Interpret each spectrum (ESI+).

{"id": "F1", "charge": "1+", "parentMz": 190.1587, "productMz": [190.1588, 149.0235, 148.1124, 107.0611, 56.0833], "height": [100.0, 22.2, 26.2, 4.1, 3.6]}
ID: Ion formula C13H20N+; adduct and structure open. This scan alone may not settle the call. tR 6.4 min.

{"id": "F2", "charge": "1+", "parentMz": 313.2729, "productMz": [313.2729, 266.9110, 248.9004, 244.0567, 192.9102, 191.8515, 123.1165, 109.1010, 103.0757, 97.1012, 95.0854, 85.1012, 84.9600, 83.0855, 81.0700, 71.0858, 69.0701, 67.0545, 57.0703, 57.0339, 55.0545], "height": [100.0, 2.6, 8.7, 1.4, 6.3, 1.5, 2.9, 8.7, 2.0, 5.8, 19.4, 25.2, 1.7, 9.2, 10.1, 32.3, 8.6, 5.9, 40.9, 8.2, 1.7], "annotation": ["precursor", "", "", "", "", "", "C9H15+ loss of C10H22O3", "C8H13+", "C5H11O2+", "C7H13+", "C7H11+", "C6H13+", "", "C6H11+", "C6H9+", "C5H11+", "C5H9+", "C5H7+", "C4H9+", "C3H5O+", "C4H7+"]}
ID: Probably MG 16:0, C19H38O4, as [M+H-H2O]+. (p = 0.83). tR 6.4 min.

{"id": "F3", "charge": "1+", "parentMz": 263.2365, "productMz": [263.2363, 245.2266, 189.1634, 175.1484, 163.1482, 161.1326, 151.1484, 149.1325, 147.1168, 137.1322, 135.1167, 133.1007, 123.1165, 121.1009, 119.0856, 111.0804, 109.1010, 107.0855, 105.0695, 97.1011, 95.0854, 93.0698, 83.0855, 81.0698, 79.0544, 69.0700, 67.0545, 57.0701], "height": [100.0, 35.2, 4.3, 7.8, 7.1, 7.6, 3.9, 7.3, 5.8, 4.7, 19.5, 14.4, 14.0, 20.0, 7.7, 4.2, 38.1, 14.6, 4.3, 6.8, 60.7, 6.9, 14.3, 55.8, 8.8, 15.0, 29.1, 4.8], "annotation": ["precursor", "C18H29+ loss of H2O", "C14H21+ loss of C4H10O", "C13H19+ loss of C5H12O", "C12H19+ loss of C6H12O", "C12H17+ loss of C6H14O", "C11H19+ loss of C7H12O", "C11H17+ loss of C7H14O", "C11H15+ loss of C7H16O", "C10H17+ loss of C8H14O", "C10H15+ loss of C8H16O", "C10H13+ loss of C8H18O", "C9H15+ loss of C9H16O", "C9H13+ loss of C9H18O", "C9H11+ loss of C9H20O", "C7H11O+ loss of C11H20", "C8H13+ loss of C10H18O", "C8H11+ loss of C10H20O", "C8H9+ loss of C10H22O", "C7H13+ loss of C11H18O", "C7H11+ loss of C11H20O", "C7H9+ loss of C11H22O", "C6H11+ loss of C12H20O", "C6H9+ loss of C12H22O", "C6H7+ loss of C12H24O", "C5H9+ loss of C13H22O", "C5H7+ loss of C13H24O", "C4H9+"]}
ID: Ion formula C18H31O+; adduct and structure open. Class: Fatty Acyls. (p = 1.00). tR 6.4 min.

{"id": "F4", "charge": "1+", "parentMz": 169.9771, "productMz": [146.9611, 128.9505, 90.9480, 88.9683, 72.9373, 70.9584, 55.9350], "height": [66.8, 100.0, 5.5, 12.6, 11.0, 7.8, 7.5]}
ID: Reads as inorganic or metal-containing ion. (p = 0.80). tR 6.5 min.

{"id": "F5", "charge": "1+", "parentMz": 453.3180, "productMz": [453.3178, 448.7028, 388.3992, 235.9236, 228.0481, 177.8258, 115.0363, 103.0006, 69.9502, 52.9521], "height": [100.0, 5.1, 5.4, 6.0, 9.7, 5.1, 40.0, 4.8, 4.1, 3.6], "annotation": ["precursor", "", "", "", "", "", "C3H8NaO3+", "CH4NaO4+", "", ""]}
ID: Tentative composition C24H46NaO6+. (p = 0.62). tR 6.6 min.
Ranked candidates for C24H46O6 [M+Na]+: Sorbitan stearate, CCCCCCCCCCCCCCCCCC(=O)OCC(O)C1OCC(O)C1O: 0.48 | other: 0.52

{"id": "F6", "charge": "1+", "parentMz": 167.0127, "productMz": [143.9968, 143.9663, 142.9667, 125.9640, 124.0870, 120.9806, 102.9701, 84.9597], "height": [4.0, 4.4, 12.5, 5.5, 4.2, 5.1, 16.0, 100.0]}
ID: Reads as inorganic or metal-containing ion. (p = 0.80). tR 6.6 min.

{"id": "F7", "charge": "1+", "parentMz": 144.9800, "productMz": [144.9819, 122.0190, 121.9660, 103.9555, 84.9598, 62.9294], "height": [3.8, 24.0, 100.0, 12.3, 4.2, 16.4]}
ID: Reads as inorganic or metal-containing ion. (p = 0.80). tR 6.6 min.

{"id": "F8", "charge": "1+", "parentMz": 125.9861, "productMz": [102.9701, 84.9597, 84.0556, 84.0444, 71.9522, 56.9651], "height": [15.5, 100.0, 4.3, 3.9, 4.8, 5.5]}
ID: Reads as calcium adduct ion (CaC3H4NO2+). (p = 0.65). tR 6.7 min.

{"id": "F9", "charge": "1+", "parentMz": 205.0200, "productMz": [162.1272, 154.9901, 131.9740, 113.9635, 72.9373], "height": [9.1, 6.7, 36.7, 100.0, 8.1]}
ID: Reads as inorganic or metal-containing ion. (p = 0.80). tR 6.7 min.

{"id": "F10", "charge": "1+", "parentMz": 177.1386, "productMz": [177.1373, 136.1107, 136.0872, 134.0959, 127.8397, 119.0492, 91.0542, 58.0656], "height": [100.0, 3.8, 4.5, 56.8, 3.7, 15.9, 3.9, 3.4], "annotation": ["precursor", "", "", "C9H12N+ loss of C2H5N", "", "", "C7H7+ loss of C4H10N2", "C3H8N+ loss of C8H9N"]}
ID: Ion C11H17N2+, likely [M+H]+ of C11H16N2; structure open. (p = 0.88). tR 6.7 min.
Ranked candidates for C11H16N2 [M+H]+: 1-(3-Methylphenyl)piperazine, Cc1cccc(N2CCNCC2)c1: 0.20 | 1-(4-methylphenyl)piperazine, Cc1ccc(N2CCNCC2)cc1: 0.05 | Ortho-Methylphenylpiperazine, Cc1ccccc1N1CCNCC1: 0.03 | 1-methyl-3-phenylpiperazine, CN1CCNC(c2ccccc2)C1: 0.03 | other: 0.69

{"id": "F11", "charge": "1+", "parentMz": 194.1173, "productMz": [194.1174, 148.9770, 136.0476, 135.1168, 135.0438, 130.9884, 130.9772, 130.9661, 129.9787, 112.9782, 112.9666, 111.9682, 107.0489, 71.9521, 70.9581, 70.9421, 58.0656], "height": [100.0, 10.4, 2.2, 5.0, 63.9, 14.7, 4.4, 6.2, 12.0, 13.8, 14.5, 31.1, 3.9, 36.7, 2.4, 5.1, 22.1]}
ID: Ion C11H16NO2+, likely [M]+ of C11H16NO2; structure open. tR 6.8 min.

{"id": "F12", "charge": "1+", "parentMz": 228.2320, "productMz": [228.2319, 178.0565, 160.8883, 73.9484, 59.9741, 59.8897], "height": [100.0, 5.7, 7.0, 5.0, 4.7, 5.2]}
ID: Tentative composition C14H30NO+. This scan alone may not settle the call. tR 6.8 min.

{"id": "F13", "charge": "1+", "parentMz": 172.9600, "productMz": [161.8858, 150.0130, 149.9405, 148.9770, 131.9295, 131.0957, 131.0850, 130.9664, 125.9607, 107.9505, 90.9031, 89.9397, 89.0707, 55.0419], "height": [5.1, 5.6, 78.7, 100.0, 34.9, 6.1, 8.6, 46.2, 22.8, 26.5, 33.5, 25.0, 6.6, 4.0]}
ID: Reads as inorganic or metal-containing ion. (p = 0.80). tR 6.9 min.

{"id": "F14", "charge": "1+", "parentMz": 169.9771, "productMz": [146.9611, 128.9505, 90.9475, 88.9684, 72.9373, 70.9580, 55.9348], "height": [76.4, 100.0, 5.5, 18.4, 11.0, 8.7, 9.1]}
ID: Reads as inorganic or metal-containing ion. (p = 0.80). tR 7.0 min.

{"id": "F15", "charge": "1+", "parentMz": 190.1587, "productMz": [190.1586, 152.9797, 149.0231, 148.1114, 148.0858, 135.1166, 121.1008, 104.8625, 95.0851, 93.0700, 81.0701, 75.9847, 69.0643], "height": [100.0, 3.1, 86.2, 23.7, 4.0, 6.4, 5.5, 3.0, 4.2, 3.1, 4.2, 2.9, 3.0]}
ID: Ion formula C13H20N+; adduct and structure open. This scan alone may not settle the call. tR 7.0 min.

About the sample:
Species: Rattus
MS platform: Q Exactive
Preparation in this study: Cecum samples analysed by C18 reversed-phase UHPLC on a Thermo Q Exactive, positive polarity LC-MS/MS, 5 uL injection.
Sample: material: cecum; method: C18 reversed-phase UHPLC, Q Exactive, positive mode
Project: SEED - Rat Cecum
Keywords: SEED, CMI, rat, cecum
MassIVE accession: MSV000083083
